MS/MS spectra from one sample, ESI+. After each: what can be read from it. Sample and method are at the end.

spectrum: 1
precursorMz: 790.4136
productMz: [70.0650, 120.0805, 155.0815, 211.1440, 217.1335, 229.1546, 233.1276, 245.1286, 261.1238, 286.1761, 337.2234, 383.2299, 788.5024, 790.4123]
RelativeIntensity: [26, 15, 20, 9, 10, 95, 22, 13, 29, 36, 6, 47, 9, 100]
ion: ["C4H8N+", "C8H10N+", "C7H11N2O2+", "C11H19N2O2+", "C13H17N2O+", "C11H21N2O3+", "C13H17N2O2+", "C14H17N2O2+", "C14H17N2O3+", null, "C17H29N4O3+", null, null, "C41H56N7O9+ (precursor)"]
ID: [M+H]+ of C41H55N7O9; a weak lead is CCC(C)C(NC(=O)C1CCCN1C(=O)CNC(=O)C1CCCN1C(=O)C(Cc1ccccc1)NC(=O)C1CCCN1C(=O)C(N)Cc1ccc(O)cc1)C(=O)O or something close to it. RT 5.9 min.
Ranked candidates for C41H55N7O9 [M+H]+: CCC(C)C(NC(=O)C1CCCN1C(=O)CNC(=O)C1CCCN1C(=O)C(Cc1ccccc1)NC(=O)C1CCCN1C(=O)C(N)Cc1ccc(O)cc1)C(=O)O: 0.63; CC(C)CC(NC(=O)C1CCCN1C(=O)CNC(=O)C1CCCN1C(=O)C(Cc1ccccc1)NC(=O)C1CCCN1C(=O)C(N)Cc1ccc(O)cc1)C(=O)O (in silico): 0.04; not listed: 0.33

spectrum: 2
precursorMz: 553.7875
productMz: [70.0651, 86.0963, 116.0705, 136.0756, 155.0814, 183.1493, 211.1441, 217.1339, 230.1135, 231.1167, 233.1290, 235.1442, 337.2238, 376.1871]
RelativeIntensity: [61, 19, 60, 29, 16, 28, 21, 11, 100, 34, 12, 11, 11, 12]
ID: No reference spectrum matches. Formula: undetermined. Low-mass fragments fit 155.0814 C7H11N2O2+, 136.0756 C8H10NO+, 116.0705 C5H10NO2+, 86.0963 C5H12N+, 70.0651 C4H8N+. Possible markers: 136.0756 (tyrosine immonium), 86.0963 (leucine or isoleucine immonium), 70.0651 (proline immonium). RT 5.9 min.

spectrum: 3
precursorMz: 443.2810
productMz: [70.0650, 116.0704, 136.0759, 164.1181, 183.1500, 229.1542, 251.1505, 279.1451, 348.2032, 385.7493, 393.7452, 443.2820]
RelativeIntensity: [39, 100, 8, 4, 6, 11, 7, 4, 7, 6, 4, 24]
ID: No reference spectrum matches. Formula: undetermined. Low-mass fragments fit 136.0759 C8H10NO+, 116.0704 C5H10NO2+, 70.0650 C4H8N+. Possible markers: 70.0650 (proline immonium). RT 5.9 min.

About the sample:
MS platform: impact II
Time: 48 h
Medium: LB
Run type: medium control
Extract: solid-phase extraction
Data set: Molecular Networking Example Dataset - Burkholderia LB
